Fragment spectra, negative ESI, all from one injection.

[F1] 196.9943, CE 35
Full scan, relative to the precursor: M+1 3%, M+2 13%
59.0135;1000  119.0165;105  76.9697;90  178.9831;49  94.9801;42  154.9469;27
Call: Ranked ion formulas (unconfirmed): C5H9O4S2-, score 0.78. The first would be C5H10O4S2 as [M-H]-. Under C5H9O4S2-: fragments: 178.9831 C5H7O3S2-, 119.0165 C4H7O2S-, 94.9801 CH3O3S-, 76.9697 CHO2S-, 59.0135 C2H3O2-. Retention 550 s.

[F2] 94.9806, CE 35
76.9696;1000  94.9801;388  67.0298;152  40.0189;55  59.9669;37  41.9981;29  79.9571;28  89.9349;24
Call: Likely inorganic or metal-containing ion. Confidence 0.80. Retention 553 s.

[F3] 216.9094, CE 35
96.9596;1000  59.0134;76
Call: Likely inorganic or metal-containing ion. This scan alone may not settle the call. Confidence 0.78. Retention 558 s.

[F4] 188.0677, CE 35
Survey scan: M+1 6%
73.0403;1000 [C2H5N2O- (C4H5NO3 lost)]  41.9981;616 [CNO- (C5H10N2O3 lost)]  58.0294;336 [C2H4NO- (C4H6N2O3 lost)]  70.0294;272 [C3H4NO- (C3H6N2O3 lost)]  96.0086;189 [C4H2NO2- (C2H8N2O2 lost)]  114.0191;129 [C4H4NO3- (C2H6N2O lost)]  170.0564;113 [C6H8N3O3- (H2O lost)]  44.0137;46 [CH2NO- (C5H8N2O3 lost)]  99.0559;40  40.0189;35
Call: Likely Glycyl-asparagine, NCC(=O)NC(CC(N)=O)C(=O)O or a close isomer (C6H11N3O4, [M-H]-). Likely class: Carboxylic acids and derivatives. Confidence 0.81. Retention 546 s.
Possible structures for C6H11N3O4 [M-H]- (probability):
  Glycyl-asparagine, NCC(=O)NC(CC(N)=O)C(=O)O 0.81
  other 0.19

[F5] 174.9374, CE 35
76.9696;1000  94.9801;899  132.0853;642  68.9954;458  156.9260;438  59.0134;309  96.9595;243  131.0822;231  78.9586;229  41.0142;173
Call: Likely inorganic or metal-containing ion. Confidence 0.80. Retention 559 s.

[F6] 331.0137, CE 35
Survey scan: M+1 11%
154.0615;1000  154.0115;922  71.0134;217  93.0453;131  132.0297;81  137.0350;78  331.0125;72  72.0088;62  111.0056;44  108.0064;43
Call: Fragments with one fitting formula: 93.0453 C5H5N2-, 72.0088 C2H2NO2-, 71.0134 C3H3O2-. Retention 544 s.

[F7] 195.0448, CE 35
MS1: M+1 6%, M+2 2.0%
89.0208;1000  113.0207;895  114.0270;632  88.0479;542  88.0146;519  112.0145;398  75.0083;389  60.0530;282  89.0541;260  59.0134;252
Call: Fragments with one fitting formula: 75.0083 C2H3O3-, 59.0134 C2H3O2-. Retention 543 s.

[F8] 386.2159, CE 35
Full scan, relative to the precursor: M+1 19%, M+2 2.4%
131.0820;1000 [C5H11N2O2-]  173.1036;507 [C6H13N4O2-]  73.0403;334 [C2H5N2O-]  141.0163;298  186.1604;256 [C9H20N3O-]  386.2143;219 [precursor]  59.0134;166 [C2H3O2-]  243.1817;126 [C11H23N4O2- (C4H5N3O3 lost)]  113.0350;87 [C4H5N2O2-]  156.0771;85 [C6H10N3O2-]
Call: Tentative composition C15H28N7O5-. Confidence 0.51. Retention 548 s.

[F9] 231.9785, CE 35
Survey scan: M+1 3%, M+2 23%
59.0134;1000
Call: Ranked ion formulas (unconfirmed): C4H8ClNO6P-, score 0.25. Retention 584 s.

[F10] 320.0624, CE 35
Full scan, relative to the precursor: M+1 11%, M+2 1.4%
110.0241;1000 [C5H4NO2-]  128.0347;218 [C5H6NO3- (C6H8O7 lost)]  111.0082;103 [C5H3O3-]  240.0504;74 [C10H10NO6- (CH4O4 lost)]  86.0242;52 [C3H4NO2-]  172.0607;29
Call: Tentatively O=C(O)CCC(NC(=O)C(O)(CC(=O)O)CC(=O)O)C(=O)O or a related isomer (C11H15NO10, [M-H]-). Likely class: Carboxylic acids and derivatives. Confidence 0.51. Retention 558 s.
Possible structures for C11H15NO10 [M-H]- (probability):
  O=C(O)CCC(NC(=O)CC(O)(CC(=O)O)C(=O)O)C(=O)O 0.30
  O=C(O)CCC(NC(=O)C(O)(CC(=O)O)CC(=O)O)C(=O)O 0.30
  other 0.40

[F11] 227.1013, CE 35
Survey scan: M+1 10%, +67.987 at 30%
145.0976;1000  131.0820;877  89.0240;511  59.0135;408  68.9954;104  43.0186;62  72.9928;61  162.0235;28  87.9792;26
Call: Fragments with one fitting formula: 145.0976 C6H13N2O2-, 131.0820 C5H11N2O2-, 89.0240 C3H5O3-, 72.9928 C2HO3-, 59.0135 C2H3O2-, 43.0186 C2H3O-. Retention 564 s.

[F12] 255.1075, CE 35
131.0820;1000 [C5H11N2O2- (C3H5N2NaO2 lost)]  173.1037;226 [C6H13N4O2- (C2H3NaO2 lost)]  156.0772;29
Call: Tentatively Homoarginine, N=C(N)NCCCCC(N)C(=O)O (C7H16N4O2, [M-H+HCOONa]-). Likely class: Carboxylic acids and derivatives. This ion alone may not settle the call. Confidence 0.57. The spectrum may be mixed. Retention 555 s.

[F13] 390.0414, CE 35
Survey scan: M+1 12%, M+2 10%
193.0586;1000 [C7H10N2NaO3- (C4H7NO4S2 lost)]  173.9657;734  150.0166;533  64.9521;527 [HS2-]  260.9974;487 [C6H10N2NaO4S2- (C5H7NO3 lost)]  237.0485;394  74.0066;321 [C2H4NS-]  128.0347;265 [C5H6NO3-]  225.0308;253 [C7H10N2NaO3S- (C4H7NO4S lost)]  271.0359;214 [C8H12N2NaO5S- (C3H5NO2S lost)]
Call: Tentatively NC(CCC(=O)NC(CSSCC(N)C(=O)O)C(=O)O)C(=O)O (C11H19N3O7S2, [M+Na-2H]-). Likely class: Carboxylic acids and derivatives. This ion alone may not settle the call. Confidence 0.57. Retention 570 s.

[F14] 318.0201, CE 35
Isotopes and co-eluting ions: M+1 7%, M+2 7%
64.9521;1000 [HS2-]  199.0151;573 [C5H8N2NaO3S- (C3H5NO2S lost)]  143.0457;208 [C5H7N2O3- (C3H6NNaO2S2 lost)]  230.9871;190 [C5H8N2NaO3S2- (C3H5NO2 lost)]  155.0254;187 [C4H8N2NaOS- (C4H5NO4S lost)]  141.9937;111 [C3H5NNaO2S- (C5H8N2O3S lost)]  74.0065;74 [C2H4NS-]  318.0187;63 [precursor]  99.0559;57 [C4H7N2O-]  173.9660;49 [C3H5NNaO2S2- (C5H8N2O3 lost)]
Call: Likely Cystinylglycine, NC(CSSCC(N)C(=O)NCC(=O)O)C(=O)O or a close isomer (C8H15N3O5S2, [M+Na-2H]-). Likely class: Carboxylic acids and derivatives. This ion alone may not settle the call. Confidence 0.72. Retention 566 s.

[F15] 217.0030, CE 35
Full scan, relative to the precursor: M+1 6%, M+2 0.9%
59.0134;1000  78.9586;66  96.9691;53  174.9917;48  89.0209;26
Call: Likely inorganic or metal-containing ion. This scan alone may not settle the call. Confidence 0.78. Retention 576 s.

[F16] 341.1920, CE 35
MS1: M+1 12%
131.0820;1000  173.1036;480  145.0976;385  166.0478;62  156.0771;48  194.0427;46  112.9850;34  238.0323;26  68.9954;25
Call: Fragments with one fitting formula: 173.1036 C6H13N4O2-, 145.0976 C6H13N2O2-, 131.0820 C5H11N2O2-. Retention 557 s.

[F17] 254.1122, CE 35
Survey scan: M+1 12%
172.1085;1000 [C7H14N3O2- (C2H3NaO2 lost)]  78.9586;189  154.9468;168  131.0823;117 [C5H11N2O2- (C4H6NNaO2 lost)]  113.0714;93 [C5H9N2O- (C4H8NNaO3 lost)]  59.0134;83 [C2H3O2- (C7H14N3NaO2 lost)]  154.0981;75 [C7H12N3O- (C2H5NaO3 lost)]  57.0454;71 [C2H5N2- (C7H12NNaO4 lost)]  201.1323;55
Call: Ion C9H17N3NaO4-, likely [M-H+HCOONa]- of C8H17N3O2; structure open. This ion alone may not settle the call. Confidence 0.80. Retention 549 s.

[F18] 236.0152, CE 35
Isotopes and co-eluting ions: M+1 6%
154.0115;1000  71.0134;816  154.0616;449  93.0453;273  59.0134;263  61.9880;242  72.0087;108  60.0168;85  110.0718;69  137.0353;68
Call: Reads as salt cluster ion (C6H8NO6Na2-). Confidence 0.95. Retention 544 s.

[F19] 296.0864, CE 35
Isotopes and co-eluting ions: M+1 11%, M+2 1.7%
128.0347;1000 [C5H6NO3- (C5H9N2NaO3 lost)]  150.0166;181 [C5H5NNaO3- (C5H10N2O3 lost)]  127.0507;175 [C5H7N2O2- (C5H8NNaO4 lost)]  167.0431;129 [C5H8N2NaO3- (C5H7NO3 lost)]  296.0854;91 [precursor]  168.0272;86 [C5H7NNaO4- (C5H8N2O2 lost)]  278.0747;73 [C10H13N3NaO5- (H2O lost)]  234.0852;64 [C9H13N3NaO3- (CH2O3 lost)]  109.0401;43 [C5H5N2O- (C5H10NNaO5 lost)]  100.0399;26
Call: Tentatively gamma-Glutamylglutamine, NC(=O)CCC(NC(=O)CCC(N)C(=O)O)C(=O)O or a related isomer (C10H17N3O6, [M+Na-2H]-). Likely class: Carboxylic acids and derivatives. This ion alone may not settle the call. Confidence 0.55. Retention 551 s.

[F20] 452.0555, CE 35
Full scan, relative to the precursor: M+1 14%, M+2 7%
95.9756;1000  192.0884;299  103.0396;240 [C4H7O3-]  149.0463;204  372.0971;164 [C13H18N5O6S- (SO3 lost)]  286.0605;125 [C9H12N5O4S- (C4H6O5S lost)]  126.0126;111 [C4H4N3S-]  226.0761;93 [C8H12N5OS-]  121.9912;84 [C2H4NO3S-]  57.9753;76 [CNS-]
Call: Tentatively SQ 26, CC(NS(=O)(=O)O)C(NC(=O)C(=NOC(C)(C)C(=O)O)c1csc(N)n1)C(=O)O or a related isomer (C13H19N5O9S2, [M-H]-). Likely class: Carboxylic acids and derivatives. Confidence 0.52. Retention 544 s.
Possible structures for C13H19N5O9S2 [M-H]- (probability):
  SQ 26, CC(NS(=O)(=O)O)C(NC(=O)C(=NOC(C)(C)C(=O)O)c1csc(N)n1)C(=O)O 0.29
  other 0.71

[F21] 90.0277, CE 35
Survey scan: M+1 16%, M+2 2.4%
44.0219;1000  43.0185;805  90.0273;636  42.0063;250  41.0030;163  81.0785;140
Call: Composition C3H5O3-; not identified further. The selected precursor is its M+1 isotope peak. Retention 580 s.

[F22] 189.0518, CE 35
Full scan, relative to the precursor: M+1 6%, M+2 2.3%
73.0403;1000 [C2H5N2O- (C4H4O4 lost)]  74.0243;397 [C2H4NO2- (C4H5NO3 lost)]  88.0399;392 [C3H6NO2- (C3H3NO3 lost)]  71.0134;108 [C3H3O2- (C3H6N2O3 lost)]  145.0612;89 [C5H9N2O3- (CO2 lost)]  41.9981;61 [CNO- (C5H9NO4 lost)]  44.0137;56 [CH2NO- (C5H7NO4 lost)]  101.0716;48 [C4H9N2O- (C2O4 lost)]  115.0032;47 [C4H3O4- (C2H6N2O lost)]  59.0134;31
Call: Likely Glycyl-dl-aspartic acid, NCC(=O)NC(CC(=O)O)C(=O)O or a close isomer (C6H10N2O5, [M-H]-). Likely class: Carboxylic acids and derivatives. Confidence 0.73. Retention 559 s.
Possible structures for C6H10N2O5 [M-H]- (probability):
  Glycyl-dl-aspartic acid, NCC(=O)NC(CC(=O)O)C(=O)O 0.73
  other 0.27

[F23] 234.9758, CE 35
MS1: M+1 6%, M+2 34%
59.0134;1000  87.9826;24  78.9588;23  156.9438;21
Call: Fragments with one fitting formula: 59.0134 C2H3O2-. Ranked ion formulas (unconfirmed): C6H4ClN2O6-, score 0.29. Retention 573 s.

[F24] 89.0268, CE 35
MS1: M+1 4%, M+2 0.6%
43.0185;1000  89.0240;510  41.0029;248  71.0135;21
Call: No annotation. Retention 583 s.

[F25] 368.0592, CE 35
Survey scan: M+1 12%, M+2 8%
128.0347;1000 [C5H6NO3-]  74.0066;706 [C2H4NS-]  171.0769;397 [C7H11N2O3- (C4H7NO4S2 lost)]  86.0243;327 [C3H4NO2-]  151.9839;229  249.0542;141 [C8H13N2O5S- (C3H5NO2S lost)]  169.0612;141 [C7H9N2O3- (C4H9NO4S2 lost)]  127.0871;119 [C6H11N2O-]  120.0119;117 [C3H6NO2S-]  64.9521;103 [HS2-]
Call: Tentatively NC(CCC(=O)NC(CSSCC(N)C(=O)O)C(=O)O)C(=O)O (C11H19N3O7S2, [M-H]-). Likely class: Carboxylic acids and derivatives. Confidence 0.64. Retention 569 s.
Possible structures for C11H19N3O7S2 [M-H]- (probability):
  NC(CCC(=O)NC(CSSCC(N)C(=O)O)C(=O)O)C(=O)O 0.64
  gamma-glutamylcystine, NC(CCC(=O)C(SSCC(N)C(=O)O)C(N)C(=O)O)C(=O)O 0.05
  other 0.31

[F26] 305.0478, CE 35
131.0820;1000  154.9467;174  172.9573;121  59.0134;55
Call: Fragments with one fitting formula: 59.0134 C2H3O2-. Ranked ion formulas (unconfirmed): C7H17N2O7S2-, score 0.26. Retention 562 s.

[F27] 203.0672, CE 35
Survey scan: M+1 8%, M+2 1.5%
74.0243;1000 [C2H4NO2- (C5H7NO3 lost)]  141.0664;445 [C6H9N2O2- (CH2O3 lost)]  82.0294;255 [C4H4NO- (C3H7NO4 lost)]  85.0403;178 [C3H5N2O- (C4H6O4 lost)]  185.0562;143 [C7H9N2O4- (H2O lost)]  58.0294;128 [C2H4NO- (C5H7NO4 lost)]  128.0347;123 [C5H6NO3- (C2H5NO2 lost)]  115.0872;117 [C5H11N2O- (C2O4 lost)]  84.0450;93 [C4H6NO- (C3H5NO4 lost)]  41.9981;86 [CNO- (C6H11NO4 lost)]
Call: Tentatively NC(CCC(=O)O)C(=O)NCC(=O)O or a related isomer (C7H12N2O5, [M-H]-). Likely class: Carboxylic acids and derivatives. Confidence 0.64. Retention 548 s.
Possible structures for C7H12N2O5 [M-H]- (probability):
  NC(CCC(=O)O)C(=O)NCC(=O)O 0.64
  Glutamylglycine, NC(CCC(=O)NCC(=O)O)C(=O)O 0.03
  other 0.33

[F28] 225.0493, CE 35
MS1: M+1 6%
98.0242;1000 [C4H4NO2- (C3H6NNaO3 lost)]  138.0166;530 [C4H5NNaO3- (C3H5NO2 lost)]  181.0588;463 [C6H10N2NaO3- (CO2 lost)]  113.0715;400 [C5H9N2O- (C2HNaO4 lost)]  74.0244;332 [C2H4NO2- (C5H6NNaO3 lost)]  100.0399;300 [C4H6NO2- (C3H4NNaO3 lost)]  72.0087;264 [C2H2NO2- (C5H8NNaO3 lost)]  59.0135;180 [C2H3O2- (C5H7N2NaO3 lost)]  225.0481;174 [precursor]  150.0168;167 [C5H5NNaO3- (C2H5NO2 lost)]
Call: Tentatively NC(CCC(=O)O)C(=O)NCC(=O)O or a related isomer (C7H12N2O5, [M+Na-2H]-). Likely class: Carboxylic acids and derivatives. This ion alone may not settle the call. Confidence 0.58. Retention 549 s.

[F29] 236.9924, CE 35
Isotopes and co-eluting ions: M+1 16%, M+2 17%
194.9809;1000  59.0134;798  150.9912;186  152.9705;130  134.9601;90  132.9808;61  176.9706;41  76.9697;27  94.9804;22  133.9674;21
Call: Likely inorganic or metal-containing ion. Confidence 0.80. Retention 587 s.

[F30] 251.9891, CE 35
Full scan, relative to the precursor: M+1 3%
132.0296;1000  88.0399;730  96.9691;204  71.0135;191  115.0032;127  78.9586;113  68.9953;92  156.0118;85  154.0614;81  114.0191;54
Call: Fragments with one fitting formula: 115.0032 C4H3O4-, 114.0191 C4H4NO3-, 88.0399 C3H6NO2-. Retention 544 s.

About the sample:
Organism: Homo sapiens
Mass spectrometer: Thermo Orbitrap Fusion Lumos Tribrid
Preparation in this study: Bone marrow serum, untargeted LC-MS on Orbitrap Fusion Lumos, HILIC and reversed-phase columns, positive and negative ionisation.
Sample metadata: material: bone marrow serum; time: day 28 after CAR T infusion; clinical group: leukemia, long-term responder to CD19 CAR T therapy; treatment: CD19 CAR T cell therapy; method: HILIC negative
Data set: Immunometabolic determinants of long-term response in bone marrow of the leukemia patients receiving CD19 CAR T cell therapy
